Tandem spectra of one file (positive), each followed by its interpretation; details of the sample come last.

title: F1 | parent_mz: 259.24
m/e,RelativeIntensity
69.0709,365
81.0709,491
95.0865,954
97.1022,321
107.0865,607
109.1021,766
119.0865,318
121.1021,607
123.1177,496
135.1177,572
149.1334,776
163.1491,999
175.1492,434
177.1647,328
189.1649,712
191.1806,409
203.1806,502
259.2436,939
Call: By mass alone: 123.1177 C9H15+, 109.1021 C8H13+. Observed at 437 s.

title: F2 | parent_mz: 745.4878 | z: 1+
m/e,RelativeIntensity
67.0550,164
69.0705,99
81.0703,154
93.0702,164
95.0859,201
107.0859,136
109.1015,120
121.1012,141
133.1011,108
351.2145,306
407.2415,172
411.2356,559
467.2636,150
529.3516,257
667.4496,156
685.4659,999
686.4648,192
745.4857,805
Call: By mass alone: 109.1015 C8H13+, 107.0859 C8H11+, 95.0859 C7H11+, 93.0702 C7H9+, 81.0703 C6H9+, 69.0705 C5H9+, 67.0550 C5H7+. Observed at 450 s.

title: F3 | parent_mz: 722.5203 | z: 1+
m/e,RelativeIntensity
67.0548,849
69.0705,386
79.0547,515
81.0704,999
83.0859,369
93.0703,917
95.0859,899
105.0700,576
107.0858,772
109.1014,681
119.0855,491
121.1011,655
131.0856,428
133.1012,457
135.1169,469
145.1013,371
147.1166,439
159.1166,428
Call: By mass alone: 159.1166 C12H15+, 147.1166 C11H15+, 145.1013 C11H13+, 131.0856 C10H11+, 119.0855 C9H11+, 109.1014 C8H13+, 107.0858 C8H11+, 105.0700 C8H9+, 95.0859 C7H11+, 93.0703 C7H9+, 83.0859 C6H11+, 81.0704 C6H9+, 79.0547 C6H7+, 69.0705 C5H9+, 67.0548 C5H7+. Observed at 462 s.

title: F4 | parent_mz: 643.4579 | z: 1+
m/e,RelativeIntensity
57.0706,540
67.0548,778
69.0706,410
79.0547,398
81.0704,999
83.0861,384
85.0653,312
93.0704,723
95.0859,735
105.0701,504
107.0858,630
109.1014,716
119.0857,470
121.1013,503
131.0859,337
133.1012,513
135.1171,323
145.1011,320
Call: By mass alone: 145.1011 C11H13+, 131.0859 C10H11+, 119.0857 C9H11+, 109.1014 C8H13+, 107.0858 C8H11+, 105.0701 C8H9+, 95.0859 C7H11+, 93.0704 C7H9+, 85.0653 C5H9O+, 83.0861 C6H11+, 81.0704 C6H9+, 79.0547 C6H7+, 69.0706 C5H9+, 67.0548 C5H7+, 57.0706 C4H9+. Observed at 457 s.

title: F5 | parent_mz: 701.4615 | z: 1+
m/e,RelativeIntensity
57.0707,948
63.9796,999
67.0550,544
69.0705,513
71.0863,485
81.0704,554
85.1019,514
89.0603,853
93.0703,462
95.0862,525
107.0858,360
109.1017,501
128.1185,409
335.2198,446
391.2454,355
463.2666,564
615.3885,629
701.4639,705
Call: By mass alone: 128.1185 C6H14N3+, 109.1017 C8H13+, 107.0858 C8H11+, 95.0862 C7H11+, 93.0703 C7H9+, 89.0603 C4H9O2+, 85.1019 C6H13+, 81.0704 C6H9+, 71.0863 C5H11+, 69.0705 C5H9+, 67.0550 C5H7+, 57.0707 C4H9+. Observed at 456 s.

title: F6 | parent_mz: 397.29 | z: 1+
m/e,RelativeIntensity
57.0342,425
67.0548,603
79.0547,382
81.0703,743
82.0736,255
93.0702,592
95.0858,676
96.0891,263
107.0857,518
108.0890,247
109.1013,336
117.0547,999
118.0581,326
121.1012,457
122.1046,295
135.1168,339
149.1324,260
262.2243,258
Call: By mass alone: 149.1324 C11H17+, 117.0547 C5H9O3+, 109.1013 C8H13+, 107.0857 C8H11+, 95.0858 C7H11+, 93.0702 C7H9+, 81.0703 C6H9+, 79.0547 C6H7+, 67.0548 C5H7+, 57.0342 C3H5O+. Observed at 436 s.

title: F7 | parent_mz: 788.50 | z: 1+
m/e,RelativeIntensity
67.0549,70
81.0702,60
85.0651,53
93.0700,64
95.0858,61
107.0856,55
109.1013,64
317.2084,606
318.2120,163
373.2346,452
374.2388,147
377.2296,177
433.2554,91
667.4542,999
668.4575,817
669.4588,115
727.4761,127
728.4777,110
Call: By mass alone: 109.1013 C8H13+, 107.0856 C8H11+, 95.0858 C7H11+, 93.0700 C7H9+, 85.0651 C5H9O+, 81.0702 C6H9+, 67.0549 C5H7+. Observed at 440 s.

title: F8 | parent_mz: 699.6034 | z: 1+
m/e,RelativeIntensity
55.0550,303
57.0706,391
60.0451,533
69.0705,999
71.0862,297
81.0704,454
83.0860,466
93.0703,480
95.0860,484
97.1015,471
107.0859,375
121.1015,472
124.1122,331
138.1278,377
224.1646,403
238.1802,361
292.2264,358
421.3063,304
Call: By mass alone: 138.1278 C9H16N+, 124.1122 C8H14N+, 107.0859 C8H11+, 97.1015 C7H13+, 95.0860 C7H11+, 93.0703 C7H9+, 83.0860 C6H11+, 81.0704 C6H9+, 71.0862 C5H11+, 69.0705 C5H9+, 60.0451 C2H6NO+, 57.0706 C4H9+, 55.0550 C4H7+. Observed at 463 s.

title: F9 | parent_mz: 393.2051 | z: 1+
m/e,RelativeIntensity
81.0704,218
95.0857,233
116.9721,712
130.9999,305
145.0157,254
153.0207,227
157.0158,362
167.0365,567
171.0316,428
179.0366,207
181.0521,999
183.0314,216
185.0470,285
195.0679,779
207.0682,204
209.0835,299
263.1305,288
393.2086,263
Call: By mass alone: 95.0857 C7H11+, 81.0704 C6H9+. Observed at 450 s.

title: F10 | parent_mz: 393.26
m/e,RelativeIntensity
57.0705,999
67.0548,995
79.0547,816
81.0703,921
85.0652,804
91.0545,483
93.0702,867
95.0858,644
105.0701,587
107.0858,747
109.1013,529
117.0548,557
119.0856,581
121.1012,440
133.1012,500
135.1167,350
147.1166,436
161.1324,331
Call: By mass alone: 161.1324 C12H17+, 147.1166 C11H15+, 119.0856 C9H11+, 117.0548 C5H9O3+, 109.1013 C8H13+, 107.0858 C8H11+, 105.0701 C8H9+, 95.0858 C7H11+, 93.0702 C7H9+, 91.0545 C7H7+, 85.0652 C5H9O+, 81.0703 C6H9+, 79.0547 C6H7+, 67.0548 C5H7+, 57.0705 C4H9+. Observed at 436 s.

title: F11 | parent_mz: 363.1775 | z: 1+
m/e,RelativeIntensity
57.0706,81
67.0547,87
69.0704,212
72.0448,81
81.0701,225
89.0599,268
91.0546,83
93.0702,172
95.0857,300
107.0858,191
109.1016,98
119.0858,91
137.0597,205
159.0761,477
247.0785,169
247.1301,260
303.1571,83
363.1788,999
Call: By mass alone: 159.0761 C6H11N2O3+, 119.0858 C9H11+, 109.1016 C8H13+, 107.0858 C8H11+, 95.0857 C7H11+, 93.0702 C7H9+, 91.0546 C7H7+, 89.0599 C4H9O2+, 81.0701 C6H9+, 72.0448 C3H6NO+, 69.0704 C5H9+, 67.0547 C5H7+, 57.0706 C4H9+. Observed at 436 s.

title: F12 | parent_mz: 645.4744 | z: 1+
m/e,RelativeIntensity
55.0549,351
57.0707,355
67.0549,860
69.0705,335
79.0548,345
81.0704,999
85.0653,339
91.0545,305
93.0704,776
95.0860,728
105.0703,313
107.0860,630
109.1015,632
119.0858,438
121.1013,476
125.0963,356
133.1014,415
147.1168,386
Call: By mass alone: 147.1168 C11H15+, 125.0963 C8H13O+, 119.0858 C9H11+, 109.1015 C8H13+, 107.0860 C8H11+, 105.0703 C8H9+, 95.0860 C7H11+, 93.0704 C7H9+, 91.0545 C7H7+, 85.0653 C5H9O+, 81.0704 C6H9+, 79.0548 C6H7+, 69.0705 C5H9+, 67.0549 C5H7+, 57.0707 C4H9+, 55.0549 C4H7+. Observed at 433 s.

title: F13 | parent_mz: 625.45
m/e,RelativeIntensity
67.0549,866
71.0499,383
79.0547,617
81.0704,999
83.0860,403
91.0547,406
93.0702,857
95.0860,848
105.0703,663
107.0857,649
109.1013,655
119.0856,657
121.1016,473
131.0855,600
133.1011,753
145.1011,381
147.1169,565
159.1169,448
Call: By mass alone: 159.1169 C12H15+, 147.1169 C11H15+, 145.1011 C11H13+, 131.0855 C10H11+, 119.0856 C9H11+, 109.1013 C8H13+, 107.0857 C8H11+, 105.0703 C8H9+, 95.0860 C7H11+, 93.0702 C7H9+, 91.0547 C7H7+, 83.0860 C6H11+, 81.0704 C6H9+, 79.0547 C6H7+, 71.0499 C4H7O+, 67.0549 C5H7+. Observed at 456 s.

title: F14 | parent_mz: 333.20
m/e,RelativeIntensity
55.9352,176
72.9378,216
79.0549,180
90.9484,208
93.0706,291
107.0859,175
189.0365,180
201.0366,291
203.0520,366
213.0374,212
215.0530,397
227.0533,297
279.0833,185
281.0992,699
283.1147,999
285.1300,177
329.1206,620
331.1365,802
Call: By mass alone: 107.0859 C8H11+, 93.0706 C7H9+, 79.0549 C6H7+. Observed at 427 s.

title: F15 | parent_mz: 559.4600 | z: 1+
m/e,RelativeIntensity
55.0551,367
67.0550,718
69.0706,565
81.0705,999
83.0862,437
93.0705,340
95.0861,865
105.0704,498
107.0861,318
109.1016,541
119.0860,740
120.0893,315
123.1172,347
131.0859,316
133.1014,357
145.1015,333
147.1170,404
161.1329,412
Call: By mass alone: 161.1329 C12H17+, 147.1170 C11H15+, 145.1015 C11H13+, 131.0859 C10H11+, 123.1172 C9H15+, 119.0860 C9H11+, 109.1016 C8H13+, 107.0861 C8H11+, 105.0704 C8H9+, 95.0861 C7H11+, 93.0705 C7H9+, 83.0862 C6H11+, 81.0705 C6H9+, 69.0706 C5H9+, 67.0550 C5H7+, 55.0551 C4H7+. Observed at 427 s.

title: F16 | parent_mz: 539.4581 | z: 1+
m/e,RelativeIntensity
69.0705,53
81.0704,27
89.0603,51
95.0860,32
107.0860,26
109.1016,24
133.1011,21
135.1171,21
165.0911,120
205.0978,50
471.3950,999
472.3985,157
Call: By mass alone: 89.0603 C4H9O2+, 69.0705 C5H9+. Observed at 458 s.

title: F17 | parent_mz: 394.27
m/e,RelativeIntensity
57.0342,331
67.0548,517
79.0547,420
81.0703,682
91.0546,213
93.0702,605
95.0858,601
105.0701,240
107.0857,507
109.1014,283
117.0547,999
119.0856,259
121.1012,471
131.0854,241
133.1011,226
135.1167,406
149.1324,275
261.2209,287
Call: By mass alone: 149.1324 C11H17+, 131.0854 C10H11+, 119.0856 C9H11+, 117.0547 C5H9O3+, 109.1014 C8H13+, 107.0857 C8H11+, 105.0701 C8H9+, 95.0858 C7H11+, 93.0702 C7H9+, 91.0546 C7H7+, 81.0703 C6H9+, 79.0547 C6H7+, 67.0548 C5H7+, 57.0342 C3H5O+. Observed at 435 s.

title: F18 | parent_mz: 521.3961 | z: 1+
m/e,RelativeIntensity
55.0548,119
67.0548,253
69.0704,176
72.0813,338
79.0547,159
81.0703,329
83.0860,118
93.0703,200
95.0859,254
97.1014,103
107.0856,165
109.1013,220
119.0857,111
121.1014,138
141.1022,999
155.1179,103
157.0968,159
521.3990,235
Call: By mass alone: 119.0857 C9H11+, 109.1013 C8H13+, 107.0856 C8H11+, 97.1014 C7H13+, 95.0859 C7H11+, 93.0703 C7H9+, 83.0860 C6H11+, 81.0703 C6H9+, 79.0547 C6H7+, 72.0813 C4H10N+, 69.0704 C5H9+, 67.0548 C5H7+, 55.0548 C4H7+. Observed at 448 s.

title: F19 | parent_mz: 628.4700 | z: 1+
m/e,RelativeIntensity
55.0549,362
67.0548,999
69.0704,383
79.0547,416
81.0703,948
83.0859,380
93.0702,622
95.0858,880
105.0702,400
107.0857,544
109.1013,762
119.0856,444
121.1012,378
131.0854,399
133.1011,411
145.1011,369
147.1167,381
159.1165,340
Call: By mass alone: 159.1165 C12H15+, 147.1167 C11H15+, 145.1011 C11H13+, 131.0854 C10H11+, 119.0856 C9H11+, 109.1013 C8H13+, 107.0857 C8H11+, 105.0702 C8H9+, 95.0858 C7H11+, 93.0702 C7H9+, 83.0859 C6H11+, 81.0703 C6H9+, 79.0547 C6H7+, 69.0704 C5H9+, 67.0548 C5H7+, 55.0549 C4H7+. Observed at 463 s.

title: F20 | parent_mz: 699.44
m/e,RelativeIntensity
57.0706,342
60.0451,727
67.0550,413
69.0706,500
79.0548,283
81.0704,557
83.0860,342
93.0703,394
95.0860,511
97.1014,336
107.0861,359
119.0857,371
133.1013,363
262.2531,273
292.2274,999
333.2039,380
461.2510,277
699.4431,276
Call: By mass alone: 119.0857 C9H11+, 107.0861 C8H11+, 97.1014 C7H13+, 95.0860 C7H11+, 93.0703 C7H9+, 83.0860 C6H11+, 81.0704 C6H9+, 79.0548 C6H7+, 69.0706 C5H9+, 67.0550 C5H7+, 60.0451 C2H6NO+, 57.0706 C4H9+. Observed at 458 s.

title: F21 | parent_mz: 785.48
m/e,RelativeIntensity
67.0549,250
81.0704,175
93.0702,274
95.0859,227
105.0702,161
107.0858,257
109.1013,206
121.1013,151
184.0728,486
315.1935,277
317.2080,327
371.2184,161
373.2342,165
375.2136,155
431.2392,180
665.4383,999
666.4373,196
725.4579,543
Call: By mass alone: 109.1013 C8H13+, 107.0858 C8H11+, 105.0702 C8H9+, 95.0859 C7H11+, 93.0702 C7H9+, 81.0704 C6H9+, 67.0549 C5H7+. Observed at 448 s.

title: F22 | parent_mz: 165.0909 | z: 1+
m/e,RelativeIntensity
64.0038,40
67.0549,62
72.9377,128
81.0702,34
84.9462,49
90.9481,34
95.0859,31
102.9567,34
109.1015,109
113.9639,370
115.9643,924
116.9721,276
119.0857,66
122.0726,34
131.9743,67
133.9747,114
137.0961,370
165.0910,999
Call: By mass alone: 119.0857 C9H11+, 109.1015 C8H13+, 67.0549 C5H7+. Observed at 447 s.

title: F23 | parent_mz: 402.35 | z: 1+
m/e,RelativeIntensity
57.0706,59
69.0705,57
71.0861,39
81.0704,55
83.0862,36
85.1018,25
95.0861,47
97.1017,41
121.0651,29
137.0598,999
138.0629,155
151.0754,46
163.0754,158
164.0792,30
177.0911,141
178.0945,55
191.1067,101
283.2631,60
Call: By mass alone: 81.0704 C6H9+, 69.0705 C5H9+, 57.0706 C4H9+. Observed at 455 s.

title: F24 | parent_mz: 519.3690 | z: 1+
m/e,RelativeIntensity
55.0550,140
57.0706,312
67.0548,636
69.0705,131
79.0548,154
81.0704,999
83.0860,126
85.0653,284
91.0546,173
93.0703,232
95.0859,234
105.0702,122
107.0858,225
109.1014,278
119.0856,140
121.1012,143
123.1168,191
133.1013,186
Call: By mass alone: 123.1168 C9H15+, 119.0856 C9H11+, 109.1014 C8H13+, 107.0858 C8H11+, 105.0702 C8H9+, 95.0859 C7H11+, 93.0703 C7H9+, 91.0546 C7H7+, 85.0653 C5H9O+, 83.0860 C6H11+, 81.0704 C6H9+, 79.0548 C6H7+, 69.0705 C5H9+, 67.0548 C5H7+, 57.0706 C4H9+, 55.0550 C4H7+. Observed at 457 s.

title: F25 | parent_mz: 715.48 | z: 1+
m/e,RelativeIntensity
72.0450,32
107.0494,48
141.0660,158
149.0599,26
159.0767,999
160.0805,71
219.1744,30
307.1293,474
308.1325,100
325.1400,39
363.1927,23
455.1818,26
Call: By mass alone: 159.0767 C6H11N2O3+, 141.0660 C6H9N2O2+. Observed at 438 s.

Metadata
Organism: Euphorbiaceae
Instrument: Q-Exactive Plus
Preparation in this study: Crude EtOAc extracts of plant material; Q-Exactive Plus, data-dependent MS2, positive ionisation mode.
Material: plant crude extract
Setting: New Caledonia
Method: Q-Exactive Plus, ddMS2, positive mode
Extract: ethyl acetate
Project: New Caledonian Euphorbiaceae part1
